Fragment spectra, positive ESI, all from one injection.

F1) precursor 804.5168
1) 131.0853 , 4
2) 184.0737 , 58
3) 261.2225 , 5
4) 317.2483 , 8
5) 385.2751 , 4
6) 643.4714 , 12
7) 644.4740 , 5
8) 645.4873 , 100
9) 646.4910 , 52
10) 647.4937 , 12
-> Ion formula probably C45H75NO9P+. Estimated probability 0.58. tR 9.0 min.
Assigned peaks: 385.2751 = C25H37O3+ | 317.2483 = C21H33O2+ | 261.2225 = C18H29O+ | 131.0853 = C10H11+

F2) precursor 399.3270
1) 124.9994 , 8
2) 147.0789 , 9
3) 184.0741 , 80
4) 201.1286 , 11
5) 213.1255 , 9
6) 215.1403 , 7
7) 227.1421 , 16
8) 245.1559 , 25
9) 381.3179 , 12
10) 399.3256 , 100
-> Precursor loses H2O to 381.3179. No confident formula. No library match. tR 9.2 min.

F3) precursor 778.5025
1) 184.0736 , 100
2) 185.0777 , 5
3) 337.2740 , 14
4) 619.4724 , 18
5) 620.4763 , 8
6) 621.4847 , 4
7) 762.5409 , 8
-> Ion formula probably C43H73NO9P+. Estimated probability 0.72. tR 9.2 min.
Assigned peaks: 337.2740 = C21H37O3+

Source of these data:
Source given for the study: food metagenome
Acquired on: maXis
Study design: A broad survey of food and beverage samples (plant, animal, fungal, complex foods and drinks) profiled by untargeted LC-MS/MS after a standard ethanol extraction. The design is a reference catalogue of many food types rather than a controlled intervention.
Run details: method: C18 reverse phase UHPLC, ESI positive, Bruker maXis impact HD; material: Shrimp_cooked_NS_as_to_cooking_method; extract: ethanol-water (19:1); setting: solid material, frozen
Data set: GFOP - Food - Beverage - Data set 1
